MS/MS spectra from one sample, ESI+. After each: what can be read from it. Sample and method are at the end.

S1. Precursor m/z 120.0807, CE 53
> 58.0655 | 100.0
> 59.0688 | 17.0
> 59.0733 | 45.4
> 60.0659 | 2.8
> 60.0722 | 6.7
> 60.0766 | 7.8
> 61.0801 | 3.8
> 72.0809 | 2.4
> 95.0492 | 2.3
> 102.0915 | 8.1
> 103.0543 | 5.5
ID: Ion formula C8H10N+; adduct and structure open. The spectrum may be mixed. Eluted at 601 s.

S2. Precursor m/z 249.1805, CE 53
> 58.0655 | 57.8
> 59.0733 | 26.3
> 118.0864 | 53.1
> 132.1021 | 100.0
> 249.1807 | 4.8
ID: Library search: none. Candidate ion formulas, none certain: C11H25N2O4+, score 0.74. Assuming C11H25N2O4+: fragments: 132.1021 C6H14NO2+, 118.0864 C5H12NO2+, 58.0655 C3H8N+. Eluted at 604 s.

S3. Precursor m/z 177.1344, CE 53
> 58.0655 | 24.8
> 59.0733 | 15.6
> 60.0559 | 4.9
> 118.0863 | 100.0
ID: Best ion formula, uncertain: C6H17N4O2+. Eluted at 610 s.
Annotated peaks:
- 58.0655: C3H8N+
- 118.0863: C5H12NO2+ (CH5N3 lost)

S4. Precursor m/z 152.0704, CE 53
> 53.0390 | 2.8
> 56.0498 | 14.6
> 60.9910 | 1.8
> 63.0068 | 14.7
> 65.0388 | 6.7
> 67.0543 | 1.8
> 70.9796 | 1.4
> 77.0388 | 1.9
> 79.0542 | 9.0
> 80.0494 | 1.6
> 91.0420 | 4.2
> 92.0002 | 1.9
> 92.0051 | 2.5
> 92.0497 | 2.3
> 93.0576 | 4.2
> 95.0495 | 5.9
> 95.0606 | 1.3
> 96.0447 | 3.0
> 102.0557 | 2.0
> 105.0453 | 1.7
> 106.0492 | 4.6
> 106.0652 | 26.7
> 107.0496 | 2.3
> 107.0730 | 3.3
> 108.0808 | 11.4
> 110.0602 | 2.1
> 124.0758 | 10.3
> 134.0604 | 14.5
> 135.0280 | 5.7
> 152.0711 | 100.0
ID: Ion C8H10NO2+, likely [M+H]+ of C8H9NO2; structure open. Likely class: Pyridines and derivatives. This scan alone may not settle the call. Eluted at 611 s.
Chance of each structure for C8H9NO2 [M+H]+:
- 2,6-dimethylpyridine-3-carboxylic acid, Cc1ccc(C(=O)O)c(C)n1 (0.30)
- something else (0.70)
Annotated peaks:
- 53.0390: C4H5+ (C4H5NO2 lost)
- 56.0498: C3H6N+ (C5H4O2 lost)
- 65.0388: C5H5+ (C3H5NO2 lost)
- 67.0543: C5H7+ (C3H3NO2 lost)
- 77.0388: C6H5+ (C2H5NO2 lost)
- 79.0542: C6H7+ (C2H3NO2 lost)
- 80.0494: C5H6N+ (C3H4O2 lost)
- 91.0420: C6H5N+•
- 92.0497: C6H6N+ (C2H4O2 lost)
- 93.0576: C6H7N+•
- 95.0495: C6H7O+ (C2H3NO lost)
- 96.0447: C5H6NO+ (C3H4O lost)
- 102.0557: C4H8NO2+ (C4H2 lost)
- 106.0652: C7H8N+ (CH2O2 lost)
- 107.0496: C7H7O+ (CH3NO lost)
- 107.0730: C7H9N+•
- 108.0808: C7H10N+ (CO2 lost)
- 110.0602: C6H8NO+ (C2H2O lost)
- 124.0758: C7H10NO+ (CO lost)
- 134.0604: C8H8NO+ (H2O lost)
- 152.0711: C8H10NO2+ precursor

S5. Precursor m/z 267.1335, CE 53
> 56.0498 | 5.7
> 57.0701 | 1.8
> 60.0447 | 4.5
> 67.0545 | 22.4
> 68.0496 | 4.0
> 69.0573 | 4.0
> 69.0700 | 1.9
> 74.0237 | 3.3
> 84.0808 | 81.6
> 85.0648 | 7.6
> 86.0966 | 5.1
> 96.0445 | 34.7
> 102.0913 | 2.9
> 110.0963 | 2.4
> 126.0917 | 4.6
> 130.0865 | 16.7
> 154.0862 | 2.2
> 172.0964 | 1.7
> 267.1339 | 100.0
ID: Ion C13H19N2O4+, likely [M+H]+ of C13H18N2O4; structure open. Likely class: Carboxylic acids and derivatives. Eluted at 627 s.
Chance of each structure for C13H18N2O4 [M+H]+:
- CC(=O)NC(CCCCn1ccc(=O)cc1)C(=O)O (in silico) (0.12)
- CC(=O)NC(CCCC[n+]1cccc(O)c1)C(=O)[O-] (in silico) (0.03)
- something else (0.85)
Annotated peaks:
- 56.0498: C3H6N+
- 60.0447: C2H6NO+
- 67.0545: C5H7+
- 68.0496: C4H6N+
- 74.0237: C2H4NO2+
- 84.0808: C5H10N+
- 85.0648: C5H9O+
- 86.0966: C5H12N+
- 96.0445: C5H6NO+
- 126.0917: C7H12NO+
- 130.0865: C6H12NO2+
- 267.1339: C13H19N2O4+ precursor

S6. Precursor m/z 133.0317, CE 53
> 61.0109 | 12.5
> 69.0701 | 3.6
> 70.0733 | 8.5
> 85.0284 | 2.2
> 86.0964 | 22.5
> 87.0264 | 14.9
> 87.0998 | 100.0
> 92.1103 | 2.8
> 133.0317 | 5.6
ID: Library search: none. Formula: undetermined. The spectrum may be mixed. Eluted at 627 s.

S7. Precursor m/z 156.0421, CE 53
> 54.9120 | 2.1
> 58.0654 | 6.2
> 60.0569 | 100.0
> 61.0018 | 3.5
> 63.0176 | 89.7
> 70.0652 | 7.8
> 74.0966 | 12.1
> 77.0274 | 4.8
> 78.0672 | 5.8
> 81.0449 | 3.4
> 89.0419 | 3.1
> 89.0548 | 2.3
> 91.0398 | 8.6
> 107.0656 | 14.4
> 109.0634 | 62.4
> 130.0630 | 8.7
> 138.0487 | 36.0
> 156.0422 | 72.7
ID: Ion formula C5H11KNO2+; adduct and structure open. This ion alone may not settle the call. Some main peaks are unassigned, so the spectrum may be mixed. The spectrum may be mixed. Eluted at 630 s.

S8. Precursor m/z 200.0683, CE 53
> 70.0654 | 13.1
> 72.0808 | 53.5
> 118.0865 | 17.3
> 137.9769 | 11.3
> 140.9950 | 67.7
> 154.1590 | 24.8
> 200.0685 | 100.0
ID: Ion C7H15KNO3+, likely [M+K]+ of C7H15NO3; structure open. Likely class: Organonitrogen compounds. This ion alone may not settle the call. Eluted at 630 s.
Annotated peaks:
- 70.0654: C4H8N+
- 72.0808: C4H10N+
- 118.0865: C5H12NO2+ (C2H3KO lost)
- 140.9950: C4H6KO3+ (C3H9N lost)
- 200.0685: C7H15KNO3+ precursor

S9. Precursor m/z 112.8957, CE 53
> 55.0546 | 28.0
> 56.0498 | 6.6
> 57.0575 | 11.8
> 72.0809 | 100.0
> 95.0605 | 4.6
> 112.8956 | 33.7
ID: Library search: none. Formula: undetermined. Eluted at 633 s.

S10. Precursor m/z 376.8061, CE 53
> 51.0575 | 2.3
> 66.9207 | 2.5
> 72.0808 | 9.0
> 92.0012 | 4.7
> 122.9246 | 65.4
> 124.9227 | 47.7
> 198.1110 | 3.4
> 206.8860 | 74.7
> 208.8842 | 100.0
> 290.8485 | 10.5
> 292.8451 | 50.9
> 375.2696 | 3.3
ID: Likely inorganic or metal-containing ion. Eluted at 639 s.

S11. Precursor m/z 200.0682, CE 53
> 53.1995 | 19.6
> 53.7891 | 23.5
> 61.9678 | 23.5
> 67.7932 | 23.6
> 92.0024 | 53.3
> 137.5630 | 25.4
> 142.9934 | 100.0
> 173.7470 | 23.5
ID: Ion formula C7H15KNO3+; adduct and structure open. This ion alone may not settle the call. Some main peaks are unassigned, so the spectrum may be mixed. Eluted at 639 s.

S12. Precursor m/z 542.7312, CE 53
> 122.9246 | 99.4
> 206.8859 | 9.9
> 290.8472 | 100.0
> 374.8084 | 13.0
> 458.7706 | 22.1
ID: Likely inorganic or metal-containing ion. Eluted at 640 s.

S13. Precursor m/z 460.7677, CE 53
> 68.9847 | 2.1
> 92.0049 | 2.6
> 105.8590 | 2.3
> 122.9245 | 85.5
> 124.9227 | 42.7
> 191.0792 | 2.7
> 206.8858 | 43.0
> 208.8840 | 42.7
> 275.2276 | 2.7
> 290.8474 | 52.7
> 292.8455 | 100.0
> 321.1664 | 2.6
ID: Likely inorganic or metal-containing ion. Eluted at 642 s.

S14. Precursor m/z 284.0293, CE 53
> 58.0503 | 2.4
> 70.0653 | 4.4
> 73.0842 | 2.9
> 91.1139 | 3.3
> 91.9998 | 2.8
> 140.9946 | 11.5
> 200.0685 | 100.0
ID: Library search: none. Candidate ion formulas, none certain: C9H12NNaO6P+, score 0.58. Top candidate: [M+Na]+ of C9H12NO6P. Eluted at 643 s.

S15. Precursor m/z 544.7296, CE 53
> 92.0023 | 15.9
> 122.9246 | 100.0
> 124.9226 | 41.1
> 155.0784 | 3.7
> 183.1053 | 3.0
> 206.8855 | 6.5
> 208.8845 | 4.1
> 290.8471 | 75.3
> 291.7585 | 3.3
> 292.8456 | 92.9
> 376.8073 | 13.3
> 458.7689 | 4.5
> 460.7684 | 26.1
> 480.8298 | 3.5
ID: Likely inorganic or metal-containing ion. Eluted at 643 s.

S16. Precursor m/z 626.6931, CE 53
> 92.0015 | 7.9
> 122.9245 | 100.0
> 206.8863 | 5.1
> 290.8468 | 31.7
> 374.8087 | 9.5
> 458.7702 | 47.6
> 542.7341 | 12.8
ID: Likely inorganic or metal-containing ion. Eluted at 643 s.

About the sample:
Organism: Mus musculus
Instrument: Thermo Q Exactive Orbitrap
Material: duodenum intestinal content
Treatment: vehicle (saline)
Time: 4 h after injection
Sample metadata: sample source: Intestinal content; treatment group: Vehicle; chromatography: HILIC; Merck SeQuant ZIC-HILIC (150 x 2.1 mm, 5 µm)
Title: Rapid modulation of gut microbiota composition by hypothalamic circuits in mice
